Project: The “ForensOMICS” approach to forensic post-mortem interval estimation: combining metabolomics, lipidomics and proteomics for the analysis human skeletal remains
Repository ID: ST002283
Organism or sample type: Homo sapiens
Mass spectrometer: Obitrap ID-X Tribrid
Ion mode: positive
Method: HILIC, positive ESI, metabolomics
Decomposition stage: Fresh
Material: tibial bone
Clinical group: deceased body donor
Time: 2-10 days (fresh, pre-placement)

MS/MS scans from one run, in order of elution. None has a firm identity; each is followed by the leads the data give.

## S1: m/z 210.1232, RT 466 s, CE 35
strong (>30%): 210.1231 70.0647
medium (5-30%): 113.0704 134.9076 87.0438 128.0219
C10H16N3O2+; most likely C10H15N3O2 as [M+H]+. No structure assigned.
Peak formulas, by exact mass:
- 70.0647 C4H8N+
- 87.0438 C4H7O2+
- 113.0704 C5H9N2O+ (loss of C5H7NO)
- 210.1231 precursor

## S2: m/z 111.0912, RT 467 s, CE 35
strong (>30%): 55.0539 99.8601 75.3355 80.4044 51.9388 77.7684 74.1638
Tentative composition C6H11N2+. Much of the strong signal is not assigned to this ion.

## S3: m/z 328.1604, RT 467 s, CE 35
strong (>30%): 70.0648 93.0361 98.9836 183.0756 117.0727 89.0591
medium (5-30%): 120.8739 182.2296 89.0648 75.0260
Unknown. The spectrum may be mixed.

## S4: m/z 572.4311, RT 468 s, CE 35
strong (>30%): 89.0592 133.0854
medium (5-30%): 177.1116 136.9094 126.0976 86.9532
Unassigned. The spectrum may be mixed.

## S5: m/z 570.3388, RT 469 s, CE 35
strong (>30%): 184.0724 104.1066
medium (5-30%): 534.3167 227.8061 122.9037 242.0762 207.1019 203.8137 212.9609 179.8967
No annotation. The spectrum may be mixed.

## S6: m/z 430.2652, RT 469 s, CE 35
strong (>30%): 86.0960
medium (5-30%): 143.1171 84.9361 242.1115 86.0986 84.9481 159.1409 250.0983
Tentative composition C19H36N5O6+. A better scan would help confirm this.
Peak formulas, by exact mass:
- 86.0960 C5H12N+
- 143.1171 C7H15N2O+
- 242.1115 C10H16N3O4+

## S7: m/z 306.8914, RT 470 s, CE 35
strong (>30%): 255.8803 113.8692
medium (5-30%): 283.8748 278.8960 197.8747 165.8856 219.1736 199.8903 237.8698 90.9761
Likely inorganic or metal-containing ion.

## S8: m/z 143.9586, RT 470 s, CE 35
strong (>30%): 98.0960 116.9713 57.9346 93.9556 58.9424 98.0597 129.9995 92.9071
Likely inorganic or metal-containing ion.

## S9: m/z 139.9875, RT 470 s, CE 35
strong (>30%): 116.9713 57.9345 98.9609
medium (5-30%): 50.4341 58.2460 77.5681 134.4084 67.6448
Likely inorganic or metal-containing ion.

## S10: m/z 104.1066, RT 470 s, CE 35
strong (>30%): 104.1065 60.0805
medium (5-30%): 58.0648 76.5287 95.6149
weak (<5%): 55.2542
[M]+ of C5H14NO; best candidate, uncertain: Choline, C[N+](C)(C)CCO.
Peak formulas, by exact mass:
- 58.0648 C3H8N+ (loss of C2H6O)
- 60.0805 C3H10N+ (loss of C2H4O)
- 104.1065 precursor
Possible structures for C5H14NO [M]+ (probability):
- Choline, C[N+](C)(C)CCO, p=0.58
- none of these, p=0.42

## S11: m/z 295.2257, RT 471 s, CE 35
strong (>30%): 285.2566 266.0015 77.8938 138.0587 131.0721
Composition C18H31O3+; not identified further. A better scan would help confirm this. Much of the strong signal is not assigned to this ion.

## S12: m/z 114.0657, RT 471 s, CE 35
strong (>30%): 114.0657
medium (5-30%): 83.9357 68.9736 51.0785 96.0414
Tentative composition C4H8N3O+.

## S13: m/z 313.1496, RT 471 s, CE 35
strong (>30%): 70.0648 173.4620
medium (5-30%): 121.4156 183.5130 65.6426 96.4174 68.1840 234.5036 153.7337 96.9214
Tentative composition C13H21N4O5+. A better scan would help confirm this. Much of the strong signal is not assigned to this ion.

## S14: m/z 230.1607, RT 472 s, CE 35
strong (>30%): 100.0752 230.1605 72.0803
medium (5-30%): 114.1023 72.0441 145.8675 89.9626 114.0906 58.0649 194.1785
C9H20N5O2+; most likely C9H19N5O2 as [M+H]+. No structure assigned.
Peak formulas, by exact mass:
- 58.0649 C3H8N+
- 72.0441 C3H6NO+
- 72.0803 C4H10N+
- 100.0752 C5H10NO+
- 114.0906 C6H12NO+
- 114.1023 C5H12N3+
- 230.1605 precursor
Possible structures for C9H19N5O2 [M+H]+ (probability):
- CC(=O)NCC(=O)NCCCCNC(=N)N (in silico), p=0.09
- CC(NC=O)C(=O)NCCCCNC(=N)N (in silico), p=0.04
- CCNC(=O)C(=O)NCCCCNC(=N)N (in silico), p=0.03
- none of these, p=0.84

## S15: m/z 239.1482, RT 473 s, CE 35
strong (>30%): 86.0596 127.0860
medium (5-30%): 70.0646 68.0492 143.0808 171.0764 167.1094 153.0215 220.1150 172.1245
No annotation.

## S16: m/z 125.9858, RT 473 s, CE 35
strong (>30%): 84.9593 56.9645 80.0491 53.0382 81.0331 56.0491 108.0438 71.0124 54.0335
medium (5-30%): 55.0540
No annotation. The spectrum may be mixed.

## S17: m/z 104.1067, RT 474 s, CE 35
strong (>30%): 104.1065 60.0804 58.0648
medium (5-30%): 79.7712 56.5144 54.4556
[M]+ of C5H14NO; best candidate, uncertain: Choline, C[N+](C)(C)CCO. Class: Organonitrogen compounds.
Peak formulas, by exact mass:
- 58.0648 C3H8N+ (loss of C2H6O)
- 60.0804 C3H10N+ (loss of C2H4O)
- 104.1065 precursor
Possible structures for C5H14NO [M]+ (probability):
- Choline, C[N+](C)(C)CCO, p=0.58
- none of these, p=0.42

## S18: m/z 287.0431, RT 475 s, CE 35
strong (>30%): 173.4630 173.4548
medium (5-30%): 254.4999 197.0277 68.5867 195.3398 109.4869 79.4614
Tentative composition C10H13N4O2S2+. What was isolated is the M+2 isotope of that ion.

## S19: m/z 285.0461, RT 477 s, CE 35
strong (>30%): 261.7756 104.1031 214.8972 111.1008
Tentative composition C10H13N4O2S2+. A better scan would help confirm this. Much of the strong signal is not assigned to this ion.

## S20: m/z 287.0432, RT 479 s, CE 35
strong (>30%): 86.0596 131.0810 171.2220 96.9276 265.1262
Tentative composition C10H13N4O2S2+. What was isolated is the M+2 isotope of that ion.

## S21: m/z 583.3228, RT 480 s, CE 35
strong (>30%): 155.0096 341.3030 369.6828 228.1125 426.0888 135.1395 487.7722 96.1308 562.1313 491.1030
Tentative composition C27H52O11P+. A better scan would help confirm this. Much of the strong signal is not assigned to this ion.

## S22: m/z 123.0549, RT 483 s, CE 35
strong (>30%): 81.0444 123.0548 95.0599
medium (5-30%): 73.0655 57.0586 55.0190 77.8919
[M+H]+ of C6H6N2O; best candidate, uncertain: 2-Acetylpyrazine, CC(=O)c1cnccn1.
Peak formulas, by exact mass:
- 81.0444 C4H5N2+ (loss of C2H2O)
- 95.0599 C5H7N2+ (loss of CO)
- 123.0548 precursor
Possible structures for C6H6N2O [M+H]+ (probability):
- 2-Acetylpyrazine, CC(=O)c1cnccn1, p=0.61
- none of these, p=0.39

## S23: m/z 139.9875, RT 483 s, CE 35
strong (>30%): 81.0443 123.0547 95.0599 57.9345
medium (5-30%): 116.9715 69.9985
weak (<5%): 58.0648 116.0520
Likely inorganic or metal-containing ion. A better scan would help confirm this. The spectrum may be mixed.

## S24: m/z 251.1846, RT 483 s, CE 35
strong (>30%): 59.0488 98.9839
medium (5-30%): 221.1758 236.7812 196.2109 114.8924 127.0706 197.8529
Tentative composition C12H27O5+. A better scan would help confirm this.

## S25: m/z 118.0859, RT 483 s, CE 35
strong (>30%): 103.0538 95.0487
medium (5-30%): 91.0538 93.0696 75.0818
Composition C5H12NO2+; not identified further. Much of the strong signal is not assigned to this ion.

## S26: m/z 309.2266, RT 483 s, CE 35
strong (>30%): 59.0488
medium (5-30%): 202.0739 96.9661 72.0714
[M+H]+ of C15H32O6; best candidate, uncertain: PPG (5), CC(O)COC(C)COC(C)COC(C)COC(C)CO. A better scan would help confirm this.
Peak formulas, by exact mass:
- 59.0488 C3H7O+
Possible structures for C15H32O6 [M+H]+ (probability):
- PPG (5), CC(O)COC(C)COC(C)COC(C)COC(C)CO, p=0.55
- none of these, p=0.45

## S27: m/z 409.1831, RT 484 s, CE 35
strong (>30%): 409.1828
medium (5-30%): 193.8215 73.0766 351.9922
Tentative composition C17H30KN4O5+. This ion alone may not settle the call.

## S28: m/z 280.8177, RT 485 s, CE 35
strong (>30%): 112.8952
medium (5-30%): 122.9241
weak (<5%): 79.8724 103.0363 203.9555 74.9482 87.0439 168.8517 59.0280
Likely inorganic or metal-containing ion.

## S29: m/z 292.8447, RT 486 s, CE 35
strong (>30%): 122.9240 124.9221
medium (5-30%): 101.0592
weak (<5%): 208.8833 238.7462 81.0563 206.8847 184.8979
Likely inorganic or metal-containing ion.

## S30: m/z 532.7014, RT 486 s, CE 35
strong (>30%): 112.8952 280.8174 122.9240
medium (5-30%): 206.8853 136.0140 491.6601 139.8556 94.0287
Likely inorganic or metal-containing ion.

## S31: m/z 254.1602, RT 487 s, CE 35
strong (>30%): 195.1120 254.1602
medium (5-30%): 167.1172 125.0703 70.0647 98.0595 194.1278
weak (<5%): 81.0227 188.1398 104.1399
Tentatively Verpacamide A, NC(N)=NCCCC1NC(=O)C2CCCN2C1=O or a related isomer (C11H19N5O2, [M+H]+). Class: Carboxylic acids and derivatives.
Peak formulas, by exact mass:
- 70.0647 C4H8N+
- 98.0595 C5H8NO+
- 125.0703 C6H9N2O+
- 167.1172 C9H15N2O+ (loss of C2H5N3O)
- 194.1278 C10H16N3O+ (loss of CH4N2O)
- 195.1120 C10H15N2O2+ (loss of CH5N3)
- 254.1602 precursor
Possible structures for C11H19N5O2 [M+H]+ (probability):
- Verpacamide A, NC(N)=NCCCC1NC(=O)C2CCCN2C1=O, p=0.59
- none of these, p=0.41

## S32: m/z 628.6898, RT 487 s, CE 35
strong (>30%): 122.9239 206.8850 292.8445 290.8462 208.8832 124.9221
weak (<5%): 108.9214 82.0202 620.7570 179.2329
Likely inorganic or metal-containing ion.

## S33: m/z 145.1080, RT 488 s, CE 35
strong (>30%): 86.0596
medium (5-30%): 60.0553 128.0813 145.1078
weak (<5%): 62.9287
[M+H]+ of C5H12N4O, probably 4-guanidinobutanamide, NC(=O)CCCN=C(N)N.
Peak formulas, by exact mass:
- 86.0596 C4H8NO+ from *CCCC(N)=O
- 128.0813 C5H10N3O+ (loss of NH3)
- 145.1078 precursor
Possible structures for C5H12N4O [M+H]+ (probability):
- 4-guanidinobutanamide, NC(=O)CCCN=C(N)N, p=0.82
- none of these, p=0.18

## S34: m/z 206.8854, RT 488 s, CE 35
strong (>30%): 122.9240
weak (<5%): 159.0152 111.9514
Likely inorganic or metal-containing ion.
